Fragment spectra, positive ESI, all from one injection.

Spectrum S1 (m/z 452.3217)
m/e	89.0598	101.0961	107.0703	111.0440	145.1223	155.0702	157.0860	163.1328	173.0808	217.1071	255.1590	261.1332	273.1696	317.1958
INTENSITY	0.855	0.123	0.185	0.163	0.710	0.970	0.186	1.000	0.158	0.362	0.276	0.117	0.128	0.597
label	C4H9O2+	C6H13O+	C4H11O3+	C6H7O2+	C8H17O2+	C8H11O3+	C8H13O3+	C8H19O3+	C8H13O4+	C10H17O5+	-	-	-	-
Result: [M+NH4]+ of C22H42O8, probably Bis[2-(2-butoxyethoxy)ethyl] hexandioate, CCCCOCCOCCOC(=O)CCCCC(=O)OCCOCCOCCCC. (p = 0.71). RT = 5.1 min.
Possible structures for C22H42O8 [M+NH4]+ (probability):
Bis[2-(2-butoxyethoxy)ethyl] hexandioate, CCCCOCCOCCOC(=O)CCCCC(=O)OCCOCCOCCCC (71%)
bis[2-(2-butoxyethoxy)ethyl] 2-propylpropanedioate, CCCCOCCOCCOC(=O)C(CCC)C(=O)OCCOCCOCCCC (3%)
none of these (26%)

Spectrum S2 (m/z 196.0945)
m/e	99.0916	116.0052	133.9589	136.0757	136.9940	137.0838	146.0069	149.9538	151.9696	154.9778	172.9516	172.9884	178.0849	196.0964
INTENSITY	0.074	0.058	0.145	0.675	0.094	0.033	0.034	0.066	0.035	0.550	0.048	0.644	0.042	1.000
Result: No confident match or formula. RT = 0.3 min

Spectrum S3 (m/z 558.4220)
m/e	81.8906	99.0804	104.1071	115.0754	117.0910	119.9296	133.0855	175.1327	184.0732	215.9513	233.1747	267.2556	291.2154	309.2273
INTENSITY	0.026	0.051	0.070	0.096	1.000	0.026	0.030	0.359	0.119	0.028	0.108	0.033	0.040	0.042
label	-	C6H11O+	-	C6H11O2+	C6H13O2+	-	-	C9H19O3+	C9H12O4+•	-	C12H25O4+	-	C15H31O5+	C15H33O6+
Result: Tentatively PPG (9), CC(O)COC(C)COC(C)COC(C)COC(C)COC(C)COC(C)COC(C)COC(C)CO (C27H56O10, [M+NH4]+). Likely class: Organooxygen compounds. (p = 0.66). RT = 3.9 min.
Possible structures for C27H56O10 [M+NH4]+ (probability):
PPG (9), CC(O)COC(C)COC(C)COC(C)COC(C)COC(C)COC(C)COC(C)COC(C)CO (66%)
none of these (34%)

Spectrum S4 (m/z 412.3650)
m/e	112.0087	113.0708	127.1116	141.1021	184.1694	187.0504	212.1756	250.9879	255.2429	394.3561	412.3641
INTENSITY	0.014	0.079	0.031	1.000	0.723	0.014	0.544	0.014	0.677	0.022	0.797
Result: Tentative formulas, best first: C22H46N5O2+ (95% of fragment height). Fragments with one fitting formula: 113.0708 C5H9N2O+. RT = 2.7 min

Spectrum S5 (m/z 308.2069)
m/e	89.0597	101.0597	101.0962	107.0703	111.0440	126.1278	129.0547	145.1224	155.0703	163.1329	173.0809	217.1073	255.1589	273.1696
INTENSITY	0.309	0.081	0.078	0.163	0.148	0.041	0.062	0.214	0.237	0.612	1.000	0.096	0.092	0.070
label	C4H9O2+	C5H9O2+	C6H13O+	C4H11O3+	C6H7O2+	-	C6H9O3+	C8H17O2+	C8H11O3+	C8H19O3+	-	-	C14H23O4+ (loss of 2 H2O + NH3)	C14H25O5+ (loss of H2O + NH3)
Result: The ion is C14H30NO6+. (p = 1.00). RT = 3.7 min

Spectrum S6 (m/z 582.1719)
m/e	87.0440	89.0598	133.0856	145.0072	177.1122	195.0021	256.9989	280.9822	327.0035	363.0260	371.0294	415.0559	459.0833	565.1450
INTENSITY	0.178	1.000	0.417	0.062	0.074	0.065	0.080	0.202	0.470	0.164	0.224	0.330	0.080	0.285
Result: Mass differences fit NH3 to 565.1450. Fragments with one fitting formula: 89.0598 C4H9O2+, 87.0440 C4H7O2+. Often a marker: 89.0598 (polyethylene glycol unit); isomers are possible. RT = 4.7 min

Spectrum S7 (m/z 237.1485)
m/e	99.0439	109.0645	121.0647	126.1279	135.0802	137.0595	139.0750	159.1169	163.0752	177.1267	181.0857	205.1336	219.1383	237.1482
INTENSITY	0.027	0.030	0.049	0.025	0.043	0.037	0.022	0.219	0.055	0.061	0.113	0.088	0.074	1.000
label	C5H7O2+	C7H9O+	C8H9O+	-	C9H11O+	C8H9O2+	C8H11O2+ (loss of C6H10O)	C12H15+ (loss of C2H6O3)	C10H11O2+ (loss of C4H10O)	C12H17O+ (loss of C2H4O2)	C10H13O3+ (loss of C4H8)	-	C14H19O2+ (loss of H2O)	C14H21O3+ precursor
Result: C14H21O3+; most likely C14H20O3 as [M+H]+. No structure assigned. (p = 0.86). RT = 3.4 min

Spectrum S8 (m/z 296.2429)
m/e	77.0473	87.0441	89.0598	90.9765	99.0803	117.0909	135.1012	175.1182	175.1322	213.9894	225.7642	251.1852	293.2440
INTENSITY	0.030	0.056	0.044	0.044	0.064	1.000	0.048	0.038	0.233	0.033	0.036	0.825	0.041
label	-	C4H7O2+	C4H9O2+	-	C6H11O+	C6H13O2+	C6H15O3+	-	-	-	-	C12H27O5+ (loss of C2H7N)	-
Result: Tentatively CCOCC(C)OCC(C)OCC(C)OCC(C)O (C14H30O5, [M+NH4]+). Likely class: Organooxygen compounds. (p = 0.61). RT = 2.6 min.
Possible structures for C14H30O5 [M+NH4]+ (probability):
CCOCC(C)OCC(C)OCC(C)OCC(C)O (61%)
2-[2-[2-(2-ethoxypropoxy)propoxy]propoxy]propan-1-ol, CCOC(C)COC(C)COC(C)COC(C)CO (6%)
none of these (33%)

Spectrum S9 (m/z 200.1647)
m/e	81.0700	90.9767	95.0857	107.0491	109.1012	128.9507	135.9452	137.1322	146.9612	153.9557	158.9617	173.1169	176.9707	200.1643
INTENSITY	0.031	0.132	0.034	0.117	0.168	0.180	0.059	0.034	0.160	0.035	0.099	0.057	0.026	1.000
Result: Tentative composition C11H22NO2+. This spectrum alone may not be enough to confirm it. RT = 3.1 min

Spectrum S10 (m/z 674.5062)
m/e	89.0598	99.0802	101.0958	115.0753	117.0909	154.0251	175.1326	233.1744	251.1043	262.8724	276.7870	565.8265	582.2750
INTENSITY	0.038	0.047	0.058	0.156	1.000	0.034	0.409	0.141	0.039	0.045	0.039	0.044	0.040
label	-	C6H11O+	C6H13O+	C6H11O2+	C6H13O2+	-	C9H19O3+	C12H25O4+	-	-	-	-	-
Result: Tentatively PPG (11), CC(O)COC(C)COC(C)COC(C)COC(C)COC(C)COC(C)COC(C)COC(C)COC(C)COC(C)CO (C33H68O12, [M+NH4]+). (p = 0.70). RT = 4.3 min.
Possible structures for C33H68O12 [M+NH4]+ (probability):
PPG (11), CC(O)COC(C)COC(C)COC(C)COC(C)COC(C)COC(C)COC(C)COC(C)COC(C)COC(C)CO (70%)
none of these (30%)

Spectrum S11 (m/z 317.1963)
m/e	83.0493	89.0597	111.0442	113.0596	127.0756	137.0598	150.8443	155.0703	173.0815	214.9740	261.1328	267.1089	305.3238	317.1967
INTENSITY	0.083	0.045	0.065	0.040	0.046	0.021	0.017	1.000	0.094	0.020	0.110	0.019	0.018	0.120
label	C5H7O+	C4H9O2+	C6H7O2+	C6H9O2+	C7H11O2+	-	-	C8H11O3+	C8H13O4+	-	C12H21O6+ (loss of C4H8)	-	-	C16H29O6+ precursor
Result: Tentative composition C16H29O6+. (p = 0.81). RT = 5.1 min.
Possible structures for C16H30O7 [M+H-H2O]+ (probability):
6-[2-[2-(2-butoxyethoxy)ethoxy]ethoxy]-6-oxohexanoic acid, CCCCOCCOCCOCCOC(=O)CCCCC(=O)O (18%)
CCCCOCCOCCOC(=O)CCCCC(=O)OCCO (in silico) (6%)
none of these (76%)

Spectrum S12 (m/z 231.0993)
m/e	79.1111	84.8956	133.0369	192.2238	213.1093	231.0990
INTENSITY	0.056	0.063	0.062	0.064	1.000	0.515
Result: Tentative composition C9H20KO4+. This ion alone may not settle the call. RT = 2.2 min

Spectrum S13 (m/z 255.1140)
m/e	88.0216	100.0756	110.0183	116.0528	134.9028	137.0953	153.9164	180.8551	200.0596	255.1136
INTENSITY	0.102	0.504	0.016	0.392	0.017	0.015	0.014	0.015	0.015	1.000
label	C3H6NS+	C5H10NO+	-	C5H10NS+	-	-	-	-	-	C10H20N2NaO2S+ precursor
Result: Tentatively diethylcarbamothioyl N,N-diethylcarbamate, CCN(CC)C(=O)OC(=S)N(CC)CC (C10H20N2O2S, [M+Na]+). (p = 0.57). RT = 3.6 min

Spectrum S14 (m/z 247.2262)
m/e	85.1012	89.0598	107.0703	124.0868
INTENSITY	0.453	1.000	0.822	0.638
label	C6H13+	-	C4H11O3+	-
Result: Tentatively 2-(2-decoxyethoxy)ethanol, CCCCCCCCCCOCCOCCO or a related isomer (C14H30O3, [M+H]+). Likely class: Organooxygen compounds. (p = 0.61). RT = 5.0 min.
Possible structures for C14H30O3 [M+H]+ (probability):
2-(2-decoxyethoxy)ethanol, CCCCCCCCCCOCCOCCO (61%)
2-[2-(8-methylnonoxy)ethoxy]ethanol, CC(C)CCCCCCCOCCOCCO (5%)
none of these (34%)

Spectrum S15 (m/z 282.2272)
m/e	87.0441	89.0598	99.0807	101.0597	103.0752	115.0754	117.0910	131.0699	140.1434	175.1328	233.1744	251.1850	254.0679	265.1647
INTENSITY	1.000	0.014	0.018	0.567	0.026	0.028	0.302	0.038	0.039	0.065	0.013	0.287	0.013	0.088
label	C4H7O2+	-	-	C5H9O2+	-	-	C6H13O2+	-	-	-	-	C12H27O5+ (loss of CH5N)	-	-
Result: Tentative composition C13H32NO5+. This spectrum alone may not be enough to confirm it. (p = 0.54). RT = 2.7 min

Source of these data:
Organism: Tunicata
Acquired on: 6545 Q-TOF LC/MS
Preparation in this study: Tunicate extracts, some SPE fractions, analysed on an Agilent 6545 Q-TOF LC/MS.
Material: tunicate
Method: Agilent 6545 Q-TOF LC/MS
Study: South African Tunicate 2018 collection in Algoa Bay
